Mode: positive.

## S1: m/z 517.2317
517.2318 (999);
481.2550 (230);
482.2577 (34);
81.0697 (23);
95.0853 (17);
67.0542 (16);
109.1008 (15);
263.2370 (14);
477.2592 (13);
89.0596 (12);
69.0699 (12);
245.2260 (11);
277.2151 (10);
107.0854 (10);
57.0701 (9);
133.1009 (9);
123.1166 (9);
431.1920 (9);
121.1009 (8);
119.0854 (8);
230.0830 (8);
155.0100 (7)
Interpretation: Ion C27H39ClNaO6+, likely [M+Na]+ of C27H39ClO6; structure open. Estimated probability 0.79. Elutes at 398 s.
Peak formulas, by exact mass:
  517.2318 = precursor
  481.2550 = C27H38NaO6+
  277.2151 = C18H29O2+
  263.2370 = C18H31O+
  245.2260 = C18H29+
  109.1008 = C8H13+
  107.0854 = C8H11+
  95.0853 = C7H11+
  81.0697 = C6H9+
  69.0699 = C5H9+
  67.0542 = C5H7+

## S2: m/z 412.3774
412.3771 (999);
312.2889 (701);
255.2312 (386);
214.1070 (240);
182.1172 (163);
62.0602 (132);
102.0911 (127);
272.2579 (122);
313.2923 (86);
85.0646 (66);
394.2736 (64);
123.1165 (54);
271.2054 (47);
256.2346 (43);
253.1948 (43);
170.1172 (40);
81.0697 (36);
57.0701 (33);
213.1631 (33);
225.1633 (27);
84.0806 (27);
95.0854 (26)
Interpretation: Best ion formula, uncertain: C25H50NO3+. Estimated probability 0.67. Elutes at 398 s.
Structure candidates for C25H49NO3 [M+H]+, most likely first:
  CCCCCCCCCCCCCC(=O)OCCN1C(C)(C)CC(O)CC1(C)C (in silico) 0.15
  other 0.85
Peak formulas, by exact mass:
  412.3771 = precursor
  312.2889 = C19H38NO2+
  272.2579 = C16H34NO2+
  255.2312 = C16H31O2+
  213.1631 = C16H21+
  182.1172 = C10H16NO2+
  170.1172 = C9H16NO2+
  123.1165 = C9H15+
  102.0911 = C5H12NO+
  85.0646 = C5H9O+
  81.0697 = C6H9+
  62.0602 = C2H8NO+
  57.0701 = C4H9+

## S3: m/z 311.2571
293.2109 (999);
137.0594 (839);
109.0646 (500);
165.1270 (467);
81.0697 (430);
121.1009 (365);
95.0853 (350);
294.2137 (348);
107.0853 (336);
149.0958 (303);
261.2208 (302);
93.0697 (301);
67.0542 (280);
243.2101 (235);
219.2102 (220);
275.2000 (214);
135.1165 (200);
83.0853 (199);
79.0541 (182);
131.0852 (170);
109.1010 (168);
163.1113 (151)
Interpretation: Ion C19H35O3+, likely [M+H]+ of C19H34O3; structure open. Estimated probability 0.85. Elutes at 399 s.
Peak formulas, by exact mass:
  261.2208 = C18H29O+
  243.2101 = C18H27+
  219.2102 = C16H27+
  165.1270 = C11H17O+
  163.1113 = C11H15O+
  149.0958 = C10H13O+
  137.0594 = C8H9O2+
  135.1165 = C10H15+
  131.0852 = C10H11+
  109.1010 = C8H13+
  109.0646 = C7H9O+
  107.0853 = C8H11+
  95.0853 = C7H11+
  93.0697 = C7H9+
  83.0853 = C6H11+
  81.0697 = C6H9+
  79.0541 = C6H7+
  67.0542 = C5H7+

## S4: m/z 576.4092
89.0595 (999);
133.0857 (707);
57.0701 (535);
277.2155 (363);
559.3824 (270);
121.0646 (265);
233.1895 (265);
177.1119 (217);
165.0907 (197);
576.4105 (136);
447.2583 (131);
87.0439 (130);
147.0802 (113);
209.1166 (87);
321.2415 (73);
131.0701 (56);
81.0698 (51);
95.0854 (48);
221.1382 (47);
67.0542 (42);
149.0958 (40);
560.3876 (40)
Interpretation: Tentatively Anapoe-X-114, CC(C)(C)CC(C)(C)c1ccc(OCCOCCOCCOCCOCCOCCOCCOCCO)cc1 (C30H54O9, [M+NH4]+). Estimated probability 0.54. Elutes at 400 s.
Structure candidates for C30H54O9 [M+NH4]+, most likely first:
  Anapoe-X-114, CC(C)(C)CC(C)(C)c1ccc(OCCOCCOCCOCCOCCOCCOCCOCCO)cc1 0.54
  CCCCCCCCc1ccc(OCCOCCOCCOCCOCCOCCOCCOCCO)cc1 0.11
  other 0.35
Peak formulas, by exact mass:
  576.4105 = precursor
  559.3824 = C30H55O9+
  447.2583 = C22H39O9+
  277.2155 = C18H29O2+
  233.1895 = C16H25O+
  221.1382 = C10H21O5+
  209.1166 = C12H17O3+
  177.1119 = C8H17O4+
  165.0907 = C10H13O2+
  149.0958 = C10H13O+
  147.0802 = C10H11O+
  133.0857 = C6H13O3+
  131.0701 = C6H11O3+
  121.0646 = C8H9O+
  95.0854 = C7H11+
  89.0595 = C4H9O2+
  87.0439 = C4H7O2+
  81.0698 = C6H9+
  67.0542 = C5H7+
  57.0701 = C4H9+

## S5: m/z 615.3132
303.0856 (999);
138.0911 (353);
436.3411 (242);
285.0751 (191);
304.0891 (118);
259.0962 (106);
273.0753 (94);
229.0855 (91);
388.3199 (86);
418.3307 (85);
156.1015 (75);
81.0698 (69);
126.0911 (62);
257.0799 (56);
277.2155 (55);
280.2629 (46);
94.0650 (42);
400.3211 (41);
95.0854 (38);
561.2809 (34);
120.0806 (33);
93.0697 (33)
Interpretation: Ion C34H47O10+, likely [M+H]+ of C34H46O10; structure open. Another ion of the same compound would help confirm this. Estimated probability 0.86. Elutes at 401 s.
Peak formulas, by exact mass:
  303.0856 = C16H15O6+
  285.0751 = C16H13O5+
  277.2155 = C18H29O2+
  273.0753 = C15H13O5+
  259.0962 = C15H15O4+
  257.0799 = C15H13O4+
  229.0855 = C14H13O3+
  81.0698 = C6H9+

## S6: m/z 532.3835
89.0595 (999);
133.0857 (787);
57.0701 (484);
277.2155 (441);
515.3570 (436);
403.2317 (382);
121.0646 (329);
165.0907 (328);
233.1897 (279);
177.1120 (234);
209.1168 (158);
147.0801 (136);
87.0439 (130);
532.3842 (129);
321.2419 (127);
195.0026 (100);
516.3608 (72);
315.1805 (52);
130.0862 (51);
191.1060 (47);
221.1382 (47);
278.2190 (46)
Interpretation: Likely CC(C)(C)CC(C)(C)c1ccc(OCCOCCOCCOCCOCCOCCOCCO)cc1 (C28H50O8, [M+NH4]+). Estimated probability 0.78. Elutes at 401 s.
Structure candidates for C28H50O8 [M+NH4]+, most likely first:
  CC(C)(C)CC(C)(C)c1ccc(OCCOCCOCCOCCOCCOCCOCCO)cc1 0.78
  other 0.22
Peak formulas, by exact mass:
  532.3842 = precursor
  515.3570 = C28H51O8+
  403.2317 = C20H35O8+
  315.1805 = C16H27O6+
  277.2155 = C18H29O2+
  233.1897 = C16H25O+
  209.1168 = C12H17O3+
  191.1060 = C12H15O2+
  165.0907 = C10H13O2+
  147.0801 = C10H11O+
  121.0646 = C8H9O+
  87.0439 = C4H7O2+
  57.0701 = C4H9+

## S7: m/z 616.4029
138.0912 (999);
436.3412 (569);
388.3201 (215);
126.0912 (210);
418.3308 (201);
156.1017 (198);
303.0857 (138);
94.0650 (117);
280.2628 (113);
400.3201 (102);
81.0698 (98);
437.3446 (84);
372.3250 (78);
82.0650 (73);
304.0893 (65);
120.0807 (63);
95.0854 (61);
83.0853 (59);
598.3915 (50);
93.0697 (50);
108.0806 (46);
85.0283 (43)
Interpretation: Ion C32H58NO10+, likely [M+H]+ of C32H57NO10; structure open. Estimated probability 0.89. Elutes at 401 s.
Peak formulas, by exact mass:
  598.3915 = C32H56NO9+
  436.3412 = C26H46NO4+
  418.3308 = C26H44NO3+
  388.3201 = C25H42NO2+
  372.3250 = C25H42NO+
  303.0857 = C16H15O6+
  280.2628 = C18H34NO+
  156.1017 = C8H14NO2+
  138.0912 = C8H12NO+
  126.0912 = C7H12NO+
  120.0807 = C8H10N+
  108.0806 = C7H10N+
  95.0854 = C7H11+
  94.0650 = C6H8N+
  93.0697 = C7H9+
  85.0283 = C4H5O2+
  83.0853 = C6H11+
  82.0650 = C5H8N+
  81.0698 = C6H9+

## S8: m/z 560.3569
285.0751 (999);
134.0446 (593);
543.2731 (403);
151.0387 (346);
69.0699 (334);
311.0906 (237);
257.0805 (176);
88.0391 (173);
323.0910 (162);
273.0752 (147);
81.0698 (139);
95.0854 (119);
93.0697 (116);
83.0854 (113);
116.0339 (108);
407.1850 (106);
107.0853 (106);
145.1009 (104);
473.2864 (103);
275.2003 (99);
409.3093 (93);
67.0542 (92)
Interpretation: Ion C32H50NO7+, likely [M+H]+ of C32H49NO7; structure open. This scan alone may not settle the call. Estimated probability 0.75. Elutes at 402 s.
Peak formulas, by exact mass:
  409.3093 = C28H41O2+
  285.0751 = C16H13O5+
  275.2003 = C18H27O2+
  273.0752 = C15H13O5+
  257.0805 = C15H13O4+
  151.0387 = C8H7O3+
  145.1009 = C11H13+
  134.0446 = C4H8NO4+
  116.0339 = C4H6NO3+
  107.0853 = C8H11+
  95.0854 = C7H11+
  93.0697 = C7H9+
  88.0391 = C3H6NO2+
  83.0854 = C6H11+
  81.0698 = C6H9+
  69.0699 = C5H9+
  67.0542 = C5H7+

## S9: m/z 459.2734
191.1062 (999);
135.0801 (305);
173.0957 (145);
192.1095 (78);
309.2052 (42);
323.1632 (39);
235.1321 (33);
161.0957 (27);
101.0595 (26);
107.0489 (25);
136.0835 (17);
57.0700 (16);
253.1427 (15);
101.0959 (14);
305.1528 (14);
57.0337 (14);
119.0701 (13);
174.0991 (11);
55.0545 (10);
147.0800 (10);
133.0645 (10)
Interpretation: Likely CCCCOCCOCC(O)COc1ccc(C(C)(C)c2ccc(OCC3CO3)cc2)cc1 (C27H38O6, [M+H]+). Class: Benzene and substituted derivatives. Estimated probability 0.71. Elutes at 402 s.
Structure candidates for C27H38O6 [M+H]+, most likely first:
  CCCCOCCOCC(O)COc1ccc(C(C)(C)c2ccc(OCC3CO3)cc2)cc1 0.71
  other 0.29
Peak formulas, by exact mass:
  309.2052 = C18H29O4+
  191.1062 = C12H15O2+
  173.0957 = C12H13O+
  135.0801 = C9H11O+

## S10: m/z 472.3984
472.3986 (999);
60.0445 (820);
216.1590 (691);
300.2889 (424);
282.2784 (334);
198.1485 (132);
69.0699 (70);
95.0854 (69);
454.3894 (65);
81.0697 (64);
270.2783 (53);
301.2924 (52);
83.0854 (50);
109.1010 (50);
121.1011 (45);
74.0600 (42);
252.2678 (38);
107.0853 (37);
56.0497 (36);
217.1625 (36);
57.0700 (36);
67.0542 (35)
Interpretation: A weak lead: Cer 27:1;O4, C27H53NO5, [M+H]+. Estimated probability 0.68. Elutes at 403 s.
Peak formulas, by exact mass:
  472.3986 = precursor
  454.3894 = C27H52NO4+
  300.2889 = C18H38NO2+
  282.2784 = C18H36NO+
  270.2783 = C17H36NO+
  252.2678 = C17H34N+
  216.1590 = C11H22NO3+
  198.1485 = C11H20NO2+
  109.1010 = C8H13+
  107.0853 = C8H11+
  95.0854 = C7H11+
  83.0854 = C6H11+
  81.0697 = C6H9+
  74.0600 = C3H8NO+
  69.0699 = C5H9+
  67.0542 = C5H7+
  60.0445 = C2H6NO+
  57.0700 = C4H9+
  56.0497 = C3H6N+

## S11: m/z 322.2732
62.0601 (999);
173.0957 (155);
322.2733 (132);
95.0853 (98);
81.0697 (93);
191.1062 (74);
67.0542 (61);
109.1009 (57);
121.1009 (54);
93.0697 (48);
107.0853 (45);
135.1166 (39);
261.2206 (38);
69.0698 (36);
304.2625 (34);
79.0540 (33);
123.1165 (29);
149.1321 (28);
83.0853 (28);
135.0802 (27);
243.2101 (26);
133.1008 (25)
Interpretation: A weak lead: NAE 18:3, C20H35NO2, [M+H]+. Estimated probability 0.96. Elutes at 403 s.
Peak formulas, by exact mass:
  322.2733 = precursor
  173.0957 = C12H13O+
  109.1009 = C8H13+
  107.0853 = C8H11+
  95.0853 = C7H11+
  93.0697 = C7H9+
  81.0697 = C6H9+
  67.0542 = C5H7+
  62.0601 = C2H8NO+

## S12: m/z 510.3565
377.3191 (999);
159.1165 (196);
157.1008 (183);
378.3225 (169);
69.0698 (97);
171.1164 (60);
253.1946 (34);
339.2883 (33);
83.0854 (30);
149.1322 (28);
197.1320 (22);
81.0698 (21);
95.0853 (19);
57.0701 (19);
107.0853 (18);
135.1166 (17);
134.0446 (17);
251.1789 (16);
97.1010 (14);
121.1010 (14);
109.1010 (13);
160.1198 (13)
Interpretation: Best ion formula, uncertain: C32H48NO4+. Estimated probability 0.88. Elutes at 404 s.
Peak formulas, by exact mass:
  377.3191 = C28H41+
  171.1164 = C13H15+
  159.1165 = C12H15+
  157.1008 = C12H13+
  69.0698 = C5H9+

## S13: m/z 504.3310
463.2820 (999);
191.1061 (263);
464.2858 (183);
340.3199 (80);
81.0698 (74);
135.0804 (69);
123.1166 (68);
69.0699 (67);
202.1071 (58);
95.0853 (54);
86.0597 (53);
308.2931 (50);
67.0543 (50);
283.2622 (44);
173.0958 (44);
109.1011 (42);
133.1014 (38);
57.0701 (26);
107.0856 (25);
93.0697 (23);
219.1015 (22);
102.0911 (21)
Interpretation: Best ion formula, uncertain: C29H46NO6+. This scan alone may not settle the call. Much of the strong signal is not assigned to this ion. Elutes at 404 s.

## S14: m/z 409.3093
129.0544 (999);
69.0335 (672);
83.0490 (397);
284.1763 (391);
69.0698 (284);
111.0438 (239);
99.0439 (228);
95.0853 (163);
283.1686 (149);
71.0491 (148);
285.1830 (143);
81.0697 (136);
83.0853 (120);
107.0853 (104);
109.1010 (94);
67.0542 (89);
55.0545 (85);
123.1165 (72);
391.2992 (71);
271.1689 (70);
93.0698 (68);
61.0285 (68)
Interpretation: Composition C28H41O2+; not identified further. This scan alone may not settle the call. Estimated probability 0.92. Elutes at 404 s.
Peak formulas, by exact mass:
  391.2992 = C28H39O+
  284.1763 = C19H24O2+•
  283.1686 = C19H23O2+
  271.1689 = C18H23O2+
  123.1165 = C9H15+
  111.0438 = C6H7O2+
  109.1010 = C8H13+
  107.0853 = C8H11+
  99.0439 = C5H7O2+
  95.0853 = C7H11+
  93.0698 = C7H9+
  83.0853 = C6H11+
  83.0490 = C5H7O+
  81.0697 = C6H9+
  71.0491 = C4H7O+
  69.0698 = C5H9+
  69.0335 = C4H5O+
  67.0542 = C5H7+
  61.0285 = C2H5O2+
  55.0545 = C4H7+

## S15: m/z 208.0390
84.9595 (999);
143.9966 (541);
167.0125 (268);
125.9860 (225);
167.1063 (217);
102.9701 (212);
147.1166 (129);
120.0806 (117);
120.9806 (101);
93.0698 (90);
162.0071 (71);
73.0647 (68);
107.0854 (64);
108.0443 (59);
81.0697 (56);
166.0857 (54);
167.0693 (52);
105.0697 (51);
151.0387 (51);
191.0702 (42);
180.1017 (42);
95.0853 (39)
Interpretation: Likely calcium adduct ion: CaC7H10N3O2+. This scan alone may not settle the call. Estimated probability 0.79. Elutes at 405 s.

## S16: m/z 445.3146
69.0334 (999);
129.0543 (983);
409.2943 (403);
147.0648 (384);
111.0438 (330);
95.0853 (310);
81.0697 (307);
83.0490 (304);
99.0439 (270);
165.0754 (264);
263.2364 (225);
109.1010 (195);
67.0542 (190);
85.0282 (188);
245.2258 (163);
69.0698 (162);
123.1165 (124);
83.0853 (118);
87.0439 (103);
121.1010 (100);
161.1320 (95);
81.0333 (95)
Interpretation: A weak lead: FA 18:2 ester of mannitol, C24H44O7, [M+H]+. Estimated probability 0.51. Elutes at 406 s.
Peak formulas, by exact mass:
  409.2943 = C24H41O5+
  263.2364 = C18H31O+
  165.0754 = C6H13O5+
  161.1320 = C12H17+
  147.0648 = C6H11O4+
  129.0543 = C6H9O3+
  123.1165 = C9H15+
  111.0438 = C6H7O2+
  109.1010 = C8H13+
  99.0439 = C5H7O2+
  95.0853 = C7H11+
  87.0439 = C4H7O2+
  85.0282 = C4H5O2+
  83.0853 = C6H11+
  83.0490 = C5H7O+
  81.0697 = C6H9+
  81.0333 = C5H5O+
  69.0698 = C5H9+
  69.0334 = C4H5O+
  67.0542 = C5H7+

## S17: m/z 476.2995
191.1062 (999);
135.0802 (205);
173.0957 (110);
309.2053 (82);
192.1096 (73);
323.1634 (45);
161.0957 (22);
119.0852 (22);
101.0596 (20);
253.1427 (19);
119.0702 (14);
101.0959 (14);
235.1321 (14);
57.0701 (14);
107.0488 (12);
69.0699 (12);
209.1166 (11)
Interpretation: Likely CCCCOCCOCC(O)COc1ccc(C(C)(C)c2ccc(OCC3CO3)cc2)cc1 (C27H38O6, [M+NH4]+). Class: Benzene and substituted derivatives. Estimated probability 0.78. Elutes at 407 s.
Structure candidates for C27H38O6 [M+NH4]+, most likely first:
  CCCCOCCOCC(O)COc1ccc(C(C)(C)c2ccc(OCC3CO3)cc2)cc1 0.78
  other 0.22
Peak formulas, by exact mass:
  309.2053 = C18H29O4+
  191.1062 = C12H15O2+
  173.0957 = C12H13O+
  135.0802 = C9H11O+

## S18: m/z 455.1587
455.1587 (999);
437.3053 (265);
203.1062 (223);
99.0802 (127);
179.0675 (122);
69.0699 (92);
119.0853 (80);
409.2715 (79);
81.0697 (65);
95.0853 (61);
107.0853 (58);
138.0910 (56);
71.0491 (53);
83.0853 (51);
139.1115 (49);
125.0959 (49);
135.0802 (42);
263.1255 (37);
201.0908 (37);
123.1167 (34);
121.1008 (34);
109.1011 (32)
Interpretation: Ion C24H29ClNaO5+, likely [M+Na]+ of C24H29ClO5; structure open. This scan alone may not settle the call. Estimated probability 0.75. Elutes at 408 s.
Peak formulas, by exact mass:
  455.1587 = precursor
  263.1255 = C13H20NaO4+
  203.1062 = C13H15O2+
  201.0908 = C13H13O2+
  179.0675 = C8H12NaO3+
  139.1115 = C9H15O+
  135.0802 = C9H11O+
  125.0959 = C8H13O+
  123.1167 = C9H15+
  119.0853 = C9H11+
  109.1011 = C8H13+
  107.0853 = C8H11+
  99.0802 = C6H11O+
  95.0853 = C7H11+
  83.0853 = C6H11+
  81.0697 = C6H9+
  71.0491 = C4H7O+
  69.0699 = C5H9+

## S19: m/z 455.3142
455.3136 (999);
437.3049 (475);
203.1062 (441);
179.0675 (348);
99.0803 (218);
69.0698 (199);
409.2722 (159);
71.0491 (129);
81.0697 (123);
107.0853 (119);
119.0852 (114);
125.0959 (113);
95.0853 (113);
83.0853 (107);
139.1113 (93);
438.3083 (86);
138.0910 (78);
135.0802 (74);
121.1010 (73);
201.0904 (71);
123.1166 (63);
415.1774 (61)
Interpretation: Composition C29H43O4+; not identified further. This scan alone may not settle the call. Estimated probability 0.93. Elutes at 408 s.
Peak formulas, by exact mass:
  455.3136 = precursor
  437.3049 = C29H41O3+
  409.2722 = C27H37O3+
  203.1062 = C13H15O2+
  201.0904 = C13H13O2+
  139.1113 = C9H15O+
  135.0802 = C9H11O+
  125.0959 = C8H13O+
  123.1166 = C9H15+
  119.0852 = C9H11+
  107.0853 = C8H11+
  99.0803 = C6H11O+
  95.0853 = C7H11+
  83.0853 = C6H11+
  81.0697 = C6H9+
  71.0491 = C4H7O+
  69.0698 = C5H9+

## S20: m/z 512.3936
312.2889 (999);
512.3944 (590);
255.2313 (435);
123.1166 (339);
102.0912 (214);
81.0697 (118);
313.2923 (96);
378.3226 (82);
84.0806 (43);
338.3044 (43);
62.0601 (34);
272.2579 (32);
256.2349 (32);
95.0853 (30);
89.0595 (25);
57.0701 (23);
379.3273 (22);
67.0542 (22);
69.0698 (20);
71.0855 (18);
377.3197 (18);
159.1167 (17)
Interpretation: Ion C29H54NO6+, likely [M+H]+ of C29H53NO6; structure open. Estimated probability 0.76. Elutes at 409 s.
Structure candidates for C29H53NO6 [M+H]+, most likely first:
  CCCCCCCCCCCCCC(=O)OCCN1C(C)(C)CC(OC(=O)CCC(=O)O)CC1(C)C (in silico) 0.17
  other 0.83
Peak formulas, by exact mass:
  512.3944 = precursor
  338.3044 = C21H40NO2+
  312.2889 = C19H38NO2+
  255.2313 = C16H31O2+
  123.1166 = C9H15+
  102.0912 = C5H12NO+
  84.0806 = C5H10N+
  81.0697 = C6H9+

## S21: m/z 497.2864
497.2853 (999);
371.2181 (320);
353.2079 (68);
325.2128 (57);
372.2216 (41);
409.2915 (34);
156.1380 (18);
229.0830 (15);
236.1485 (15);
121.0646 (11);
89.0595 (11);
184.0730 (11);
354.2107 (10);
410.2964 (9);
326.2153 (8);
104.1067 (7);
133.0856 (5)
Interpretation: Ion C28H42NaO6+, likely [M+Na]+ of C28H42O6; structure open. Class: Prenol lipids. Estimated probability 0.84. Elutes at 411 s.
Peak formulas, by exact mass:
  497.2853 = precursor
  371.2181 = C21H32NaO4+
  353.2079 = C21H30NaO3+
  325.2128 = C20H30NaO2+
  229.0830 = C12H14NaO3+

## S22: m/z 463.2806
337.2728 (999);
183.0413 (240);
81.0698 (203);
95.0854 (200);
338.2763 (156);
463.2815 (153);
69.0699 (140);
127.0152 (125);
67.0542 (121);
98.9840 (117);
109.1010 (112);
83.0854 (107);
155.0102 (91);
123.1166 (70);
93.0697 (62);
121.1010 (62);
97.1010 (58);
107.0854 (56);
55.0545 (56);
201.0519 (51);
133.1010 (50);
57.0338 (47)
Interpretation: Tentatively CCCCCC=CCC=CCCCCCCCC(=O)OCC(O)COP(=O)(O)OCC or a related isomer (C23H43O7P, [M+H]+). Class: Glycerophospholipids. Estimated probability 0.59. Elutes at 412 s.
Structure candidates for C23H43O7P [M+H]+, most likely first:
  CCCCCC=CCC=CCCCCCCCC(=O)OCC(O)COP(=O)(O)OCC 0.59
  CCCCCC=CCC=CCCCCCCCC(=O)OC(CO)COP(=O)(O)OCC (in silico) 0.03
  other 0.38
Peak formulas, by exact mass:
  463.2815 = precursor
  337.2728 = C21H37O3+
  201.0519 = C5H14O6P+
  183.0413 = C5H12O5P+
  155.0102 = C3H8O5P+
  133.1010 = C10H13+
  127.0152 = C2H8O4P+
  123.1166 = C9H15+
  109.1010 = C8H13+
  107.0854 = C8H11+
  98.9840 = H4O4P+
  97.1010 = C7H13+
  95.0854 = C7H11+
  93.0697 = C7H9+
  83.0854 = C6H11+
  81.0698 = C6H9+
  69.0699 = C5H9+
  67.0542 = C5H7+
  57.0338 = C3H5O+
  55.0545 = C4H7+

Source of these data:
Organism or sample type: Alternaria
Acquired on: Q Exactive
Study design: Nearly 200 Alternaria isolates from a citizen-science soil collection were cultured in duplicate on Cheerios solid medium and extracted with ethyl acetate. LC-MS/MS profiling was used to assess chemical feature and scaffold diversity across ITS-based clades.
Material: fungal culture extract
Extract: ethyl acetate
Method: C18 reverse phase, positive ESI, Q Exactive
Time: 3 weeks
Data set: Chemical and Genetic Fungal Diversity
Tags: LCMS, ALTERNARIA
MassIVE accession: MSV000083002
